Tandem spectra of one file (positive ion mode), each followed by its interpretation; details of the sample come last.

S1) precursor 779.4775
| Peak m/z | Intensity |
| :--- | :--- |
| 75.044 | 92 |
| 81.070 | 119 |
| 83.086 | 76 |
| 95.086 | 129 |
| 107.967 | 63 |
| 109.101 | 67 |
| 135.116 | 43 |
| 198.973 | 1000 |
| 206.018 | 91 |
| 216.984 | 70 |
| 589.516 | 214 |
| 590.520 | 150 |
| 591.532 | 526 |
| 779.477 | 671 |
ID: Fragments with one fitting formula: 109.101 C8H13+, 95.086 C7H11+, 83.086 C6H11+, 81.070 C6H9+, 75.044 C3H7O2+. No confident formula. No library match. Eluted at 15.9 min.

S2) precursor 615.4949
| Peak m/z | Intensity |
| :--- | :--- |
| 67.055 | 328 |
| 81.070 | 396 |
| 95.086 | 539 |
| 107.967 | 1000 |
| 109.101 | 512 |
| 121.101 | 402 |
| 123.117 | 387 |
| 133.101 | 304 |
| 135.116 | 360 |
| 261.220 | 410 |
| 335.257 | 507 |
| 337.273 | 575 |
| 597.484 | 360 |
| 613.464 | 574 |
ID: Fragments with one fitting formula: 135.116 C10H15+, 133.101 C10H13+, 123.117 C9H15+, 121.101 C9H13+, 109.101 C8H13+, 95.086 C7H11+, 81.070 C6H9+, 67.055 C5H7+. No confident formula. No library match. Eluted at 16.0 min.

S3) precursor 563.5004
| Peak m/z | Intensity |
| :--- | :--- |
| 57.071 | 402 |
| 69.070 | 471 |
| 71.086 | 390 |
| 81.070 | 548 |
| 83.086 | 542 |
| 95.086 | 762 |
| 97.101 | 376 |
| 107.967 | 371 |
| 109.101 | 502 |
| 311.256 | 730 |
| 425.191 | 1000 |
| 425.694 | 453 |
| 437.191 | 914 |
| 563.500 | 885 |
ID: Fragments with one fitting formula: 109.101 C8H13+, 97.101 C7H13+, 95.086 C7H11+, 83.086 C6H11+, 81.070 C6H9+, 71.086 C5H11+, 69.070 C5H9+, 57.071 C4H9+. No confident formula. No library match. Eluted at 15.9 min.

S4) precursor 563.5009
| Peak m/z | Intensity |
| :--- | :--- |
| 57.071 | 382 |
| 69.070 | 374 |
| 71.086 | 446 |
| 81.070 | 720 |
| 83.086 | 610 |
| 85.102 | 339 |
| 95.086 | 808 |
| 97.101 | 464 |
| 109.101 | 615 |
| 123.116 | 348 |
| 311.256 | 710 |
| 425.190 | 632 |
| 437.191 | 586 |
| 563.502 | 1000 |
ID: Fragments with one fitting formula: 123.116 C9H15+, 109.101 C8H13+, 97.101 C7H13+, 95.086 C7H11+, 85.102 C6H13+, 83.086 C6H11+, 81.070 C6H9+, 71.086 C5H11+, 69.070 C5H9+, 57.071 C4H9+. No confident formula. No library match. Eluted at 16.0 min.

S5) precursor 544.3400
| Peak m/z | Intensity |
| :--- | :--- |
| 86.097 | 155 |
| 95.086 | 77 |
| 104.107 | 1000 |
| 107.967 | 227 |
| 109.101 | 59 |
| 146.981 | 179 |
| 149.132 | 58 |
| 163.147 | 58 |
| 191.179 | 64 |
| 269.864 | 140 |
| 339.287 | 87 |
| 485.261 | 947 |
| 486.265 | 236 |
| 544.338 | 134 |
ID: Fragments with one fitting formula: 163.147 C12H19+, 149.132 C11H17+, 109.101 C8H13+, 104.107 C5H14NO+, 95.086 C7H11+, 86.097 C5H12N+. No confident formula. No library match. Eluted at 16.0 min.

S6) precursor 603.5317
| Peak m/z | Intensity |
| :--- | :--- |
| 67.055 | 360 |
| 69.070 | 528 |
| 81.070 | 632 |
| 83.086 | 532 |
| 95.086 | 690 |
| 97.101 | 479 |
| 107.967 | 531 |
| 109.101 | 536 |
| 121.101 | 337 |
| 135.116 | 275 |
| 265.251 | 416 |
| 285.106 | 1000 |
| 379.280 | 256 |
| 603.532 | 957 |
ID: Fragments with one fitting formula: 135.116 C10H15+, 121.101 C9H13+, 109.101 C8H13+, 97.101 C7H13+, 95.086 C7H11+, 83.086 C6H11+, 81.070 C6H9+, 69.070 C5H9+, 67.055 C5H7+. No confident formula. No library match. Eluted at 15.7 min.

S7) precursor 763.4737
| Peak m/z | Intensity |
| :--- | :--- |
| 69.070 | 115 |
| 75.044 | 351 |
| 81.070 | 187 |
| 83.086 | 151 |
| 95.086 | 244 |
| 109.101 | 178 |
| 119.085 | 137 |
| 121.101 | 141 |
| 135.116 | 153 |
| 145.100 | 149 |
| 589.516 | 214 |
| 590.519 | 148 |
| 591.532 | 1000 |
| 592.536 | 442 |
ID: Fragments with one fitting formula: 145.100 C11H13+, 135.116 C10H15+, 121.101 C9H13+, 119.085 C9H11+, 109.101 C8H13+, 95.086 C7H11+, 83.086 C6H11+, 81.070 C6H9+, 75.044 C3H7O2+, 69.070 C5H9+. No confident formula. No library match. Eluted at 15.8 min.

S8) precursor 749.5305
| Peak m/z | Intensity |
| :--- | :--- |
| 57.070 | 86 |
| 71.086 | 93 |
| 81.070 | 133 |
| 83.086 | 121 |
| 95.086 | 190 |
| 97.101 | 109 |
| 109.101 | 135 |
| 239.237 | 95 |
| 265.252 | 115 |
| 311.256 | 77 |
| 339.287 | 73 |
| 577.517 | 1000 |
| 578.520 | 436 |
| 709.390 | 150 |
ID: Fragments with one fitting formula: 109.101 C8H13+, 97.101 C7H13+, 95.086 C7H11+, 83.086 C6H11+, 81.070 C6H9+, 71.086 C5H11+, 57.070 C4H9+. No confident formula. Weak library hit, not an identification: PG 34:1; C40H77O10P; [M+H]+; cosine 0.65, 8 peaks. Eluted at 16.2 min.

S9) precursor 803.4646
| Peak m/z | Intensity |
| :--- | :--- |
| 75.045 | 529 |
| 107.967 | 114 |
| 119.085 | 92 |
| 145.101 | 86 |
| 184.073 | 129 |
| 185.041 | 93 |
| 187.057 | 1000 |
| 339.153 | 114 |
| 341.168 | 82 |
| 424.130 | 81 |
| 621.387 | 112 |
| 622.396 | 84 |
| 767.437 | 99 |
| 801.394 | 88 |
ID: Fragments with one fitting formula: 145.101 C11H13+, 119.085 C9H11+, 75.045 C3H7O2+. No confident formula. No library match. Eluted at 15.8 min.

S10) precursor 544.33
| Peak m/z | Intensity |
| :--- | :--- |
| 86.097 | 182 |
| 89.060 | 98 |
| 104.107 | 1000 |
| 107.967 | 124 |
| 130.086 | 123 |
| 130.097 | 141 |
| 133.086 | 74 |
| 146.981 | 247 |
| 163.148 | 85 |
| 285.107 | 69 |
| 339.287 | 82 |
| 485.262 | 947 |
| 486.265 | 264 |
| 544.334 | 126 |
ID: Fragments with one fitting formula: 163.148 C12H19+, 130.097 C5H12N3O+, 104.107 C5H14NO+, 89.060 C4H9O2+, 86.097 C5H12N+. No confident formula. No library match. Eluted at 15.7 min.

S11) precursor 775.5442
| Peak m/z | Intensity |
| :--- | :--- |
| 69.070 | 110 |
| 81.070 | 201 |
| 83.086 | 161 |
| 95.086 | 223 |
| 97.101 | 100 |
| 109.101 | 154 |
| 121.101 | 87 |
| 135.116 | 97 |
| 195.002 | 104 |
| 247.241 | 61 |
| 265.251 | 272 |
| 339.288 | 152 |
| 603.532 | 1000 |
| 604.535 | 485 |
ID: Fragments with one fitting formula: 135.116 C10H15+, 121.101 C9H13+, 109.101 C8H13+, 97.101 C7H13+, 95.086 C7H11+, 83.086 C6H11+, 81.070 C6H9+, 69.070 C5H9+. No confident formula. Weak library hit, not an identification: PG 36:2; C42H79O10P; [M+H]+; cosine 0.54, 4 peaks. Eluted at 15.8 min.

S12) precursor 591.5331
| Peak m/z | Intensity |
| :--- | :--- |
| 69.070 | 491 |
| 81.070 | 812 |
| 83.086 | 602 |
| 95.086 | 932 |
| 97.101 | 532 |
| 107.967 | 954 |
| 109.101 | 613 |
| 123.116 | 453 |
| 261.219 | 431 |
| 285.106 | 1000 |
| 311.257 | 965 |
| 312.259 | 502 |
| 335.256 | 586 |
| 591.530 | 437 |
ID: Fragments with one fitting formula: 123.116 C9H15+, 109.101 C8H13+, 97.101 C7H13+, 95.086 C7H11+, 83.086 C6H11+, 81.070 C6H9+, 69.070 C5H9+. No confident formula. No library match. Eluted at 15.7 min.

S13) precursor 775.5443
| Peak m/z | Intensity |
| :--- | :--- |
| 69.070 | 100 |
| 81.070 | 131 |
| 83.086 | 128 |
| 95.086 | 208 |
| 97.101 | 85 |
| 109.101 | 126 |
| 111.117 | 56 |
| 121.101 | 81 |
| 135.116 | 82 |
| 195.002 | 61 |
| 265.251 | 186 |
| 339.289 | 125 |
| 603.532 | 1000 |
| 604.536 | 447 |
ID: Fragments with one fitting formula: 135.116 C10H15+, 121.101 C9H13+, 111.117 C8H15+, 109.101 C8H13+, 97.101 C7H13+, 95.086 C7H11+, 83.086 C6H11+, 81.070 C6H9+, 69.070 C5H9+. No confident formula. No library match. Eluted at 15.7 min.

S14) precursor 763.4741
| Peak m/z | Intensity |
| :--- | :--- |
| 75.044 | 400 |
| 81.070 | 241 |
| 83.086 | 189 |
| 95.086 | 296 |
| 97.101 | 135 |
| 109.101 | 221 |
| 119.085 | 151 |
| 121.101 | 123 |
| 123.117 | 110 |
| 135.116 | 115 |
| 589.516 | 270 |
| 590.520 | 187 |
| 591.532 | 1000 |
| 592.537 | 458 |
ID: Fragments with one fitting formula: 135.116 C10H15+, 123.117 C9H15+, 121.101 C9H13+, 119.085 C9H11+, 109.101 C8H13+, 97.101 C7H13+, 95.086 C7H11+, 83.086 C6H11+, 81.070 C6H9+, 75.044 C3H7O2+. No confident formula. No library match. Eluted at 15.7 min.

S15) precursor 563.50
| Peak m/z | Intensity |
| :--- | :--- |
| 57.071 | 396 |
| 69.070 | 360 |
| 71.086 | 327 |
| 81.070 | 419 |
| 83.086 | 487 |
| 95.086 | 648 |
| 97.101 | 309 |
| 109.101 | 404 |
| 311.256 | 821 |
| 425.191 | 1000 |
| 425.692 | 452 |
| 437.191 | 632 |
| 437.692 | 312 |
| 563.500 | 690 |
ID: Fragments with one fitting formula: 109.101 C8H13+, 97.101 C7H13+, 95.086 C7H11+, 83.086 C6H11+, 81.070 C6H9+, 71.086 C5H11+, 69.070 C5H9+, 57.071 C4H9+. No confident formula. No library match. Eluted at 15.7 min.

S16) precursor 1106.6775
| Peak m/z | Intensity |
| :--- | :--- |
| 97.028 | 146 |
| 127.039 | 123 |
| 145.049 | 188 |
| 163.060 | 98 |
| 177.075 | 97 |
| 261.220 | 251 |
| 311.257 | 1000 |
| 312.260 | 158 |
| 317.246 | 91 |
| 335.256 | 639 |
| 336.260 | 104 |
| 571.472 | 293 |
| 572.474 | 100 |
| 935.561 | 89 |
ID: Fragments with one fitting formula: 127.039 C6H7O3+, 97.028 C5H5O2+. No confident formula. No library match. Eluted at 16.1 min.

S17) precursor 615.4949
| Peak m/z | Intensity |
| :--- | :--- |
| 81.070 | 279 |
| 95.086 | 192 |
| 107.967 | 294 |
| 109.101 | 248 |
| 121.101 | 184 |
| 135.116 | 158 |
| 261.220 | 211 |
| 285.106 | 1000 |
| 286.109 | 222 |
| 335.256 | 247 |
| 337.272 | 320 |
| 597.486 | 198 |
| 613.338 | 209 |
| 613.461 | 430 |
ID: Fragments with one fitting formula: 135.116 C10H15+, 121.101 C9H13+, 109.101 C8H13+, 95.086 C7H11+, 81.070 C6H9+. No confident formula. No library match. Eluted at 15.6 min.

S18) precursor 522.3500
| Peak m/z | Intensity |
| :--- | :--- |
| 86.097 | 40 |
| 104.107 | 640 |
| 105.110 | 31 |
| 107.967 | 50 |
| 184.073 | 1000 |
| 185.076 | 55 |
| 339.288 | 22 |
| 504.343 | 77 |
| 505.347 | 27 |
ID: Fragments with one fitting formula: 104.107 C5H14NO+. No confident formula. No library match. Eluted at 15.9 min.

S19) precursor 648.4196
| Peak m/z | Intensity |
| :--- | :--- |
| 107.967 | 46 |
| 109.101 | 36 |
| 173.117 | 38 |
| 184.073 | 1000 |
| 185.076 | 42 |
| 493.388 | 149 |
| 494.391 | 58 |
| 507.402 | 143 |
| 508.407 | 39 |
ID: No confident formula. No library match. Eluted at 15.8 min.

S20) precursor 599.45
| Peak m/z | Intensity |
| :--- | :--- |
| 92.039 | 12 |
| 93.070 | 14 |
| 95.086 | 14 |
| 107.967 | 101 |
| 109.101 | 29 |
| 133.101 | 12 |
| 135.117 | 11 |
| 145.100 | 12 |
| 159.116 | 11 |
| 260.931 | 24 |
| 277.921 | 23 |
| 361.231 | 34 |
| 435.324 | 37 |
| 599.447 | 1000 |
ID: Fragments with one fitting formula: 145.100 C11H13+, 135.117 C10H15+, 133.101 C10H13+, 109.101 C8H13+, 95.086 C7H11+, 93.070 C7H9+. No confident formula. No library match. Eluted at 16.2 min.

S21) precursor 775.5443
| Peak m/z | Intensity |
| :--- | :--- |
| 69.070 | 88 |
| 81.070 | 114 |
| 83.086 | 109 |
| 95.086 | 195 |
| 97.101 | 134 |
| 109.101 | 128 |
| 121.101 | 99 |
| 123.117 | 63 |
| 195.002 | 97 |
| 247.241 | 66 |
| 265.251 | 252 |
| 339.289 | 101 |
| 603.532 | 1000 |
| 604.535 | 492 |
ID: Fragments with one fitting formula: 123.117 C9H15+, 121.101 C9H13+, 109.101 C8H13+, 97.101 C7H13+, 95.086 C7H11+, 83.086 C6H11+, 81.070 C6H9+, 69.070 C5H9+. No confident formula. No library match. Eluted at 16.0 min.

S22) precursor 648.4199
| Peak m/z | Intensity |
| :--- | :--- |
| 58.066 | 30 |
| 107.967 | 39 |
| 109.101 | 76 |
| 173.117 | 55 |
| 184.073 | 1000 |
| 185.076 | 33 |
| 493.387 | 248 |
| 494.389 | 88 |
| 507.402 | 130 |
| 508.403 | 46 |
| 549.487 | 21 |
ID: Fragments with one fitting formula: 173.117 C9H17O3+, 109.101 C8H13+. No confident formula. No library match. Eluted at 16.0 min.

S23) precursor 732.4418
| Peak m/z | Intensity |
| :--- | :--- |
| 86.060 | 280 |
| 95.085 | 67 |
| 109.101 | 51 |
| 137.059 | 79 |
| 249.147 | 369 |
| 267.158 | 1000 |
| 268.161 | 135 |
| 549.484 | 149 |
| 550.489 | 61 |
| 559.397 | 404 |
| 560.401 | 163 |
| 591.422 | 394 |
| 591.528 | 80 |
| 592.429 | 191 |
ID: Fragments with one fitting formula: 109.101 C8H13+, 95.085 C7H11+, 86.060 C4H8NO+. No confident formula. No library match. Eluted at 16.1 min.

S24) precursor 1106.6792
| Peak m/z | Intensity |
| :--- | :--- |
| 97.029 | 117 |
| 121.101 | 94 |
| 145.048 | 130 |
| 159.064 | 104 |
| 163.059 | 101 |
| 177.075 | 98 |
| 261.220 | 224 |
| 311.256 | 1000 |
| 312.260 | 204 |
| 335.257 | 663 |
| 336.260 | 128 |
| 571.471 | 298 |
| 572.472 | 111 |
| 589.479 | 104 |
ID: Fragments with one fitting formula: 121.101 C9H13+, 97.029 C5H5O2+. No confident formula. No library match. Eluted at 15.9 min.

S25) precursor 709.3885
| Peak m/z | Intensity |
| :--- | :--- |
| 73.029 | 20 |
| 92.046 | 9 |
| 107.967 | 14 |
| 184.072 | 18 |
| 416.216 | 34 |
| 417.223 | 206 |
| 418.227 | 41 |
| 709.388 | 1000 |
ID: Fragments with one fitting formula: 73.029 C3H5O2+. No confident formula. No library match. Eluted at 16.1 min.

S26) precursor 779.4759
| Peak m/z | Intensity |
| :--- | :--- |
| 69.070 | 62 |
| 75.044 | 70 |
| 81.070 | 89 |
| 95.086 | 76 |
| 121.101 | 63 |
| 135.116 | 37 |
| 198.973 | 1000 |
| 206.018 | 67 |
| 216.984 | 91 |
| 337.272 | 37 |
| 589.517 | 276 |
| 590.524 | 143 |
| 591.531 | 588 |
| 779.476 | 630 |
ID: Fragments with one fitting formula: 121.101 C9H13+, 95.086 C7H11+, 81.070 C6H9+, 75.044 C3H7O2+, 69.070 C5H9+. No confident formula. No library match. Eluted at 16.1 min.

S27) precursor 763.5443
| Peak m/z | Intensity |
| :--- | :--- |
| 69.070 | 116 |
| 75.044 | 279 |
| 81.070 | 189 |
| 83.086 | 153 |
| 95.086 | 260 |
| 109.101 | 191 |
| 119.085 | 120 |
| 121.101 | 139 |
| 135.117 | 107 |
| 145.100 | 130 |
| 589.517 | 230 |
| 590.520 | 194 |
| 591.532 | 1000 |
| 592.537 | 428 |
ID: Fragments with one fitting formula: 145.100 C11H13+, 135.117 C10H15+, 121.101 C9H13+, 119.085 C9H11+, 109.101 C8H13+, 95.086 C7H11+, 83.086 C6H11+, 81.070 C6H9+, 75.044 C3H7O2+, 69.070 C5H9+. No confident formula. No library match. Eluted at 16.1 min.

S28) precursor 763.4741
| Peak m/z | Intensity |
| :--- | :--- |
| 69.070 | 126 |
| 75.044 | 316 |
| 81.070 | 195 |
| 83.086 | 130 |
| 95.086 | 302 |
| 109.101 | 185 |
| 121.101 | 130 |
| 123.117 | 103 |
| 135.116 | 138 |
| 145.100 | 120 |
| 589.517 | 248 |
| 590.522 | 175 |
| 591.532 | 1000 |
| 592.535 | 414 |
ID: Fragments with one fitting formula: 145.100 C11H13+, 135.116 C10H15+, 123.117 C9H15+, 121.101 C9H13+, 109.101 C8H13+, 95.086 C7H11+, 83.086 C6H11+, 81.070 C6H9+, 75.044 C3H7O2+, 69.070 C5H9+. No confident formula. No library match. Eluted at 16.0 min.

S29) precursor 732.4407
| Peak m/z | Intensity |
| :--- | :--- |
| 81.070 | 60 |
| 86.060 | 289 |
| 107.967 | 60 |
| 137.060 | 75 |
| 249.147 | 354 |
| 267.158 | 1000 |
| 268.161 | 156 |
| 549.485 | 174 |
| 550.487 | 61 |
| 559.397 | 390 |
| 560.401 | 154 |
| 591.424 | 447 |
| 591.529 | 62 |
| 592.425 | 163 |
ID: Fragments with one fitting formula: 86.060 C4H8NO+, 81.070 C6H9+. No confident formula. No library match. Eluted at 16.0 min.

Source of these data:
Species: Nostoc punctiforme
Instrument: Q Exactive
Preparation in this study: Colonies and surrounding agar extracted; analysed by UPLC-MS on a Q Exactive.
Genotype: pks2 knockout
Extract: agar surrounding colonies
Strain: ATCC 29133 (PCC 73102)
Dataset: Nostoc punctiforme ATCC 29133
Accession: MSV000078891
